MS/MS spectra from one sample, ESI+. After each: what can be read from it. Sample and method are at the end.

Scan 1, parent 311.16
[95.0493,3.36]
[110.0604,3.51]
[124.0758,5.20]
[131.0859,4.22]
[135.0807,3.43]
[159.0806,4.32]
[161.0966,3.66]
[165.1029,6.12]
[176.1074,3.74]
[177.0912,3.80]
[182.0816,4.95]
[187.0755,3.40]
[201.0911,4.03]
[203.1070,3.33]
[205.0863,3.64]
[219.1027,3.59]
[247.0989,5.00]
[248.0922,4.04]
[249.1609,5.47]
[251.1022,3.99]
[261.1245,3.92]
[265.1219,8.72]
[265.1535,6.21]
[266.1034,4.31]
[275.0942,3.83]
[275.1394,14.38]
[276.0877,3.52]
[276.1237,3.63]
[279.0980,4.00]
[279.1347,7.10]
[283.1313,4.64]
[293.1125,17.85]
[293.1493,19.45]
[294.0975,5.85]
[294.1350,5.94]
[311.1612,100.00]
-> Small ions: 165.1029 C9H13N2O+, 135.0807 C9H11O+, 131.0859 C10H11+, 124.0758 C7H10NO+, 110.0604 C6H8NO+, 95.0493 C6H7O+. RT 176 s.

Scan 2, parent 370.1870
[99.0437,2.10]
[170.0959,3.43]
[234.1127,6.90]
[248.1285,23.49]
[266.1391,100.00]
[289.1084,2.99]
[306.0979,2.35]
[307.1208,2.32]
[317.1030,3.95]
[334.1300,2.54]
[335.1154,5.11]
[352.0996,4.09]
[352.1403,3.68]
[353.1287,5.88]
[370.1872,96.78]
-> Unassigned. RT 177 s.

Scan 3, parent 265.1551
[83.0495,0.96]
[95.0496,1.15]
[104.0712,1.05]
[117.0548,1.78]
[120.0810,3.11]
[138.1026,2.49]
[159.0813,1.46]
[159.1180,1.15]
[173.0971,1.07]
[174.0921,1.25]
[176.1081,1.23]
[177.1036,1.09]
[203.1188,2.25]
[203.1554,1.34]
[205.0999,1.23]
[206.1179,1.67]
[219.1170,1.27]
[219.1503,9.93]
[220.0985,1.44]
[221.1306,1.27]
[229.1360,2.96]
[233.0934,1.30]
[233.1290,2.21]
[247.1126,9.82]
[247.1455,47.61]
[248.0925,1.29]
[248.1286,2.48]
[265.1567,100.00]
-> Small ions: 120.0810 C8H10N+. RT 180 s.

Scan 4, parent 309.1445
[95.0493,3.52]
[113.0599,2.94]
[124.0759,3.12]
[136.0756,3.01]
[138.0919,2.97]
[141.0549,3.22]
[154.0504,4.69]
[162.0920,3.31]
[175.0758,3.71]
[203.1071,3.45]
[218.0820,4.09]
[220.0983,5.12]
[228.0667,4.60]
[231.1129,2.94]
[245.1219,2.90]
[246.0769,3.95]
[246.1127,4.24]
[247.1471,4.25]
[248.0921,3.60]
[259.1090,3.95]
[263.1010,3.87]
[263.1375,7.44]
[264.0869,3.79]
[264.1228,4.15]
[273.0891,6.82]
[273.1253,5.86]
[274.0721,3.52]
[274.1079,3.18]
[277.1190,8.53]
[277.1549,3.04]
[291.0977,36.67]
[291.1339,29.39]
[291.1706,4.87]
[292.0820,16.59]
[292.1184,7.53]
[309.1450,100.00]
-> Small ions: 154.0504 C7H8NO3+, 141.0549 C7H9O3+, 138.0919 C8H12NO+, 136.0756 C8H10NO+, 124.0759 C7H10NO+, 113.0599 C6H9O2+, 95.0493 C6H7O+. RT 180 s.

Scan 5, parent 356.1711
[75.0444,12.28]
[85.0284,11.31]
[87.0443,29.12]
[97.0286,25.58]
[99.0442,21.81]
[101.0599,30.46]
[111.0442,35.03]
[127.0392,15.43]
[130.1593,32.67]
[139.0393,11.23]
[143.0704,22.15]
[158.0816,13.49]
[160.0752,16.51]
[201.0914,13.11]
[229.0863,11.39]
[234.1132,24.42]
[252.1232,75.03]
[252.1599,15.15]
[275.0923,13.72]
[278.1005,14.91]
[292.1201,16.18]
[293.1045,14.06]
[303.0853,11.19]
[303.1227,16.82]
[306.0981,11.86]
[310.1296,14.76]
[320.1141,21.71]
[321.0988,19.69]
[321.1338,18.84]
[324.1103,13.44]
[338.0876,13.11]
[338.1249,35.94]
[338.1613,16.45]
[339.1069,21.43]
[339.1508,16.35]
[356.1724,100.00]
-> Small ions: 158.0816 C7H12NO3+, 143.0704 C7H11O3+, 139.0393 C7H7O3+, 130.1593 C8H20N+, 127.0392 C6H7O3+, 111.0442 C6H7O2+, 101.0599 C5H9O2+, 99.0442 C5H7O2+, 97.0286 C5H5O2+, 87.0443 C4H7O2+, 85.0284 C4H5O2+, 75.0444 C3H7O2+. RT 182 s.

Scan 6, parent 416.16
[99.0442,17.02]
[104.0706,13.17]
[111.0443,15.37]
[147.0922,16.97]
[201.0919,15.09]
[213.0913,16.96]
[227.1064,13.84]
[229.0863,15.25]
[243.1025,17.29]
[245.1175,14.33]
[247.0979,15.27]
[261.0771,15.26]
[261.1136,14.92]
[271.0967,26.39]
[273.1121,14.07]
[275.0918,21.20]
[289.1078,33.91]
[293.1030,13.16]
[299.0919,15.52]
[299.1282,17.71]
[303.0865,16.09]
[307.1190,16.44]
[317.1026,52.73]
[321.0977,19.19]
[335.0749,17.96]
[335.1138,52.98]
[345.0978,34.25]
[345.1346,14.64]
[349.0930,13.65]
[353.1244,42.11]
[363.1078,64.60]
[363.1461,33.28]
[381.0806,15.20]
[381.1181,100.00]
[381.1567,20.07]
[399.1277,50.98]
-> Small ions: 147.0922 C9H11N2+, 111.0443 C6H7O2+, 104.0706 C4H10NO2+, 99.0442 C5H7O2+. RT 183 s.

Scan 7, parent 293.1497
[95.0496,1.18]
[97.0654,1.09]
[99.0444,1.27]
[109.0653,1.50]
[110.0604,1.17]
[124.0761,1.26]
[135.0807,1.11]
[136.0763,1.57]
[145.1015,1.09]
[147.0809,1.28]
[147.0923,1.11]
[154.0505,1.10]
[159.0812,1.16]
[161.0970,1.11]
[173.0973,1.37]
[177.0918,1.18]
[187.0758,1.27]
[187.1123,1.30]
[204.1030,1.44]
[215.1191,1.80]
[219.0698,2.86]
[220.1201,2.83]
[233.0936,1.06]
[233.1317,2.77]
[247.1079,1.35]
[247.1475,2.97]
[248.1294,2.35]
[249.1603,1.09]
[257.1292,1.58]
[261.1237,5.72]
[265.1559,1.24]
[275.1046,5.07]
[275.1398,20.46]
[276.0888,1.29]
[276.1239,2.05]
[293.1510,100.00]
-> Small ions: 154.0505 C7H8NO3+, 147.0923 C9H11N2+, 145.1015 C11H13+, 136.0763 C8H10NO+, 135.0807 C9H11O+, 124.0761 C7H10NO+, 110.0604 C6H8NO+, 109.0653 C7H9O+, 99.0444 C5H7O2+, 97.0654 C6H9O+, 95.0496 C6H7O+. RT 184 s.

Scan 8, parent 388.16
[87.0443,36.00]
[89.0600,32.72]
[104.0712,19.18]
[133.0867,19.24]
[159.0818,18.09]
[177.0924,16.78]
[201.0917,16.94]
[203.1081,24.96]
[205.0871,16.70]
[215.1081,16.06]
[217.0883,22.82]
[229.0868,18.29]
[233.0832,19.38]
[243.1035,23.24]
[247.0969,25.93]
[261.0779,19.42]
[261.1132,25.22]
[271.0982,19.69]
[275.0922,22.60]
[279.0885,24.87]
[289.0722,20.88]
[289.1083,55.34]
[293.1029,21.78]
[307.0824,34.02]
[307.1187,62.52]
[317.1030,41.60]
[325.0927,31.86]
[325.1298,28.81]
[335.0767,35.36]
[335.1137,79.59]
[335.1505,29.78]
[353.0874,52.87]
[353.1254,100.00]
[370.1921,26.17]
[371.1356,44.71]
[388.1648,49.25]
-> Small ions: 104.0712 C4H10NO2+, 89.0600 C4H9O2+, 87.0443 C4H7O2+. RT 186 s.

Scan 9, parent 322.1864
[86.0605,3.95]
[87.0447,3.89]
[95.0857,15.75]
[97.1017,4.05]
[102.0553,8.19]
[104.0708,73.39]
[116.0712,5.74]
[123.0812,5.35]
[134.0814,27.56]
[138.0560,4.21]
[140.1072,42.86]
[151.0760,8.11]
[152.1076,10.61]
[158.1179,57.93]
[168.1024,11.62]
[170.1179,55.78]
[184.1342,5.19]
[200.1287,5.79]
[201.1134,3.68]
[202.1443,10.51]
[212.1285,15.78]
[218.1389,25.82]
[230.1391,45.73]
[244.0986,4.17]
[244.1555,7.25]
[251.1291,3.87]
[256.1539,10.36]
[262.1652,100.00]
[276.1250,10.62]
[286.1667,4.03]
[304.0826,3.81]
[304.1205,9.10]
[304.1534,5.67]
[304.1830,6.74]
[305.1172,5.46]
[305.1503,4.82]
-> Small ions: 170.1179 C9H16NO2+, 158.1179 C8H16NO2+, 140.1072 C8H14NO+, 134.0814 C5H12NO3+, 116.0712 C5H10NO2+, 104.0708 C4H10NO2+, 102.0553 C4H8NO2+, 95.0857 C7H11+. RT 187 s.

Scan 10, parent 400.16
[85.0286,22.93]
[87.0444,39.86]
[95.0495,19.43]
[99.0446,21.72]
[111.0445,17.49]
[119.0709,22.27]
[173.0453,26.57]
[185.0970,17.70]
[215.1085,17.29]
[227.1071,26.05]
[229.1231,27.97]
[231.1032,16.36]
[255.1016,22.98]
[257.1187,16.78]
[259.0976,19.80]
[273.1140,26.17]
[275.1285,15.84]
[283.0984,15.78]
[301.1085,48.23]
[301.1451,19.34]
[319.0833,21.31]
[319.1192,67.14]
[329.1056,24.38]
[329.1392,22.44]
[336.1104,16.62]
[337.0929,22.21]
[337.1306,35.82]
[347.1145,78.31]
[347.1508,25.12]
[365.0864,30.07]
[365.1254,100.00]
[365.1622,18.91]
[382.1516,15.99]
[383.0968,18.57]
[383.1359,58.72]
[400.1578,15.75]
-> Small ions: 119.0709 C5H11O3+, 111.0445 C6H7O2+, 99.0446 C5H7O2+, 95.0495 C6H7O+, 87.0444 C4H7O2+, 85.0286 C4H5O2+. RT 191 s.

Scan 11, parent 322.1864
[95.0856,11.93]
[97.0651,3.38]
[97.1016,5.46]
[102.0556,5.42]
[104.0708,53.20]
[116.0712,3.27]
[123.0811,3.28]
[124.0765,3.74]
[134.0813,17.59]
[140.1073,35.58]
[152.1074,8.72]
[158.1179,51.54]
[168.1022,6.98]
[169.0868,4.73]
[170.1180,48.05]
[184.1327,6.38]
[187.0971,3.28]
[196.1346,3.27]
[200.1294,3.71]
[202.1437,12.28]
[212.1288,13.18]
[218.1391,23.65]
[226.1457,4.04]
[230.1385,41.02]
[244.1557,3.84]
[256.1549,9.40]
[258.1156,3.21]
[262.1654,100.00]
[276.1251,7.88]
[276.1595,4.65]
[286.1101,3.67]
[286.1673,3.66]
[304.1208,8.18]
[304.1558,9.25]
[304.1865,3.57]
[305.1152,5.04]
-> Small ions: 170.1180 C9H16NO2+, 158.1179 C8H16NO2+, 140.1073 C8H14NO+, 134.0813 C5H12NO3+, 104.0708 C4H10NO2+, 102.0556 C4H8NO2+, 97.1016 C7H13+, 95.0856 C7H11+. RT 193 s.

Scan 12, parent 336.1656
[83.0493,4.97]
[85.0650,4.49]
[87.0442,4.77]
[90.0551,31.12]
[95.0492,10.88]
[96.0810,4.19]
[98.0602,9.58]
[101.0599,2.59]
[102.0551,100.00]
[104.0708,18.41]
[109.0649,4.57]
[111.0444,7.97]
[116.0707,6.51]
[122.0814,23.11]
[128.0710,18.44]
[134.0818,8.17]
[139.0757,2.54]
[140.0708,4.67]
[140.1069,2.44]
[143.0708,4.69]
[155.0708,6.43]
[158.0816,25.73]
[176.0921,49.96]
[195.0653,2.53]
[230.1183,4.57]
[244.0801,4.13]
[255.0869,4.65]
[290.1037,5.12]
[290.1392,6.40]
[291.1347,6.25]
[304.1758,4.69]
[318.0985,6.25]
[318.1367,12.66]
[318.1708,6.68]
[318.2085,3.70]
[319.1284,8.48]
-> Small ions: 158.0816 C7H12NO3+, 155.0708 C8H11O3+, 134.0818 C5H12NO3+, 128.0710 C6H10NO2+, 122.0814 C4H12NO3+, 116.0707 C5H10NO2+, 111.0444 C6H7O2+, 104.0708 C4H10NO2+, 102.0551 C4H8NO2+, 98.0602 C5H8NO+, 95.0492 C6H7O+, 90.0551 C3H8NO2+. RT 194 s.

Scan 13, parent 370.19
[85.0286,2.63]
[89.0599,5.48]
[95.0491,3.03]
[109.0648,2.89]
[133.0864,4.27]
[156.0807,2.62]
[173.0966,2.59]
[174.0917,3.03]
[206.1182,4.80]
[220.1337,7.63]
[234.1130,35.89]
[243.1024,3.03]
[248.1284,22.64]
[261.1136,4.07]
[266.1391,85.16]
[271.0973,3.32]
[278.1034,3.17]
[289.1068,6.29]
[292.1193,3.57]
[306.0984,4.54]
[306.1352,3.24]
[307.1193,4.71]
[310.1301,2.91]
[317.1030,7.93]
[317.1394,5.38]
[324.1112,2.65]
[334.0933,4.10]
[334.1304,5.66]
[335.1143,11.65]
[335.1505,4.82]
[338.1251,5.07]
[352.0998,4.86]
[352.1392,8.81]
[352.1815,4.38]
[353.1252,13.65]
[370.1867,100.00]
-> Likely metal adduct ion. RT 196 s.

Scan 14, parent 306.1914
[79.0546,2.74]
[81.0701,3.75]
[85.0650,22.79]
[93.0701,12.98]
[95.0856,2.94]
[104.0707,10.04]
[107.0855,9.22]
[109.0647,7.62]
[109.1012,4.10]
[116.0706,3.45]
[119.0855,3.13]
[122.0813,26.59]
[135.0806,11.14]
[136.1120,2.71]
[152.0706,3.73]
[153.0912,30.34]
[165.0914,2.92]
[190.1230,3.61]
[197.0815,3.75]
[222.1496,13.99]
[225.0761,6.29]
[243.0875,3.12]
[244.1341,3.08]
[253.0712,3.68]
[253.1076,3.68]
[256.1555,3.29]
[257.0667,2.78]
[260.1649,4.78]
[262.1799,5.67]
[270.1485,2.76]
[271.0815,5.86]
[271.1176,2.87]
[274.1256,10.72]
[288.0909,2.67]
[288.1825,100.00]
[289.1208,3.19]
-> Small ions: 122.0813 C4H12NO3+, 104.0707 C4H10NO2+, 93.0701 C7H9+, 85.0650 C5H9O+. RT 196 s.

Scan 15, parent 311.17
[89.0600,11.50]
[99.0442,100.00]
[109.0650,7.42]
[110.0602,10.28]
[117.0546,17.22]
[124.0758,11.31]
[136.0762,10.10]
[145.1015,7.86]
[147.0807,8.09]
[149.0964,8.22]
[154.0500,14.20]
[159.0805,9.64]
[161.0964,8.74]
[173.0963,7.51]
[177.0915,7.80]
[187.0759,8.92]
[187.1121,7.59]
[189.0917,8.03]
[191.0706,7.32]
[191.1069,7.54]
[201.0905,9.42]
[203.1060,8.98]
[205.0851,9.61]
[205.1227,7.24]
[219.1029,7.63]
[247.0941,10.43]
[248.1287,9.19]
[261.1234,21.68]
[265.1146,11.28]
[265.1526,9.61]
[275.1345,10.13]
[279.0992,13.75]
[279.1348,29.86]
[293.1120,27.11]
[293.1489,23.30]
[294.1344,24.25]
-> Small ions: 154.0500 C7H8NO3+, 136.0762 C8H10NO+, 124.0758 C7H10NO+, 117.0546 C5H9O3+, 110.0602 C6H8NO+, 109.0650 C7H9O+, 99.0442 C5H7O2+, 89.0600 C4H9O2+. RT 201 s.

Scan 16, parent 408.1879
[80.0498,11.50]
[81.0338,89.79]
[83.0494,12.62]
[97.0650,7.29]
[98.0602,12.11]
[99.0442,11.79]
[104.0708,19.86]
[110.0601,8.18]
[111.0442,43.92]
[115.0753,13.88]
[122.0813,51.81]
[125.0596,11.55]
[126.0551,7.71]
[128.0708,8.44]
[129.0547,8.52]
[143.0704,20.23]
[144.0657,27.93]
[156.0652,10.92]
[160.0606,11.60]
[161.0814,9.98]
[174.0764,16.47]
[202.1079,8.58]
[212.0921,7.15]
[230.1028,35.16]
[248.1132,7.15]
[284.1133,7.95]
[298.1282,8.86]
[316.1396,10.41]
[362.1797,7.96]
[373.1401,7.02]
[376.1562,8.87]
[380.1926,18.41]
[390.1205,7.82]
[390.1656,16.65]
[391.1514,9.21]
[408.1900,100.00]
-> Small ions: 174.0764 C7H12NO4+, 161.0814 C7H13O4+, 160.0606 C6H10NO4+, 144.0657 C6H10NO3+, 143.0704 C7H11O3+, 129.0547 C6H9O3+, 128.0708 C6H10NO2+, 126.0551 C6H8NO2+, 125.0596 C7H9O2+, 122.0813 C4H12NO3+, 115.0753 C6H11O2+, 111.0442 C6H7O2+, 110.0601 C6H8NO+, 104.0708 C4H10NO2+, 99.0442 C5H7O2+, 98.0602 C5H8NO+, 97.0650 C6H9O+, 83.0494 C5H7O+, 81.0338 C5H5O+, 80.0498 C5H6N+. RT 202 s.

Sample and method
Source given for the study: environmental samples
Acquired on: Q Exactive
Study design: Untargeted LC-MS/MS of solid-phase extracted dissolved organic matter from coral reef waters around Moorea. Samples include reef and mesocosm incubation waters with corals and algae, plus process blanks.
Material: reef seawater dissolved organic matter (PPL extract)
Extract: solid-phase extraction (PPL)
Setting: coral reef, Moorea
Title: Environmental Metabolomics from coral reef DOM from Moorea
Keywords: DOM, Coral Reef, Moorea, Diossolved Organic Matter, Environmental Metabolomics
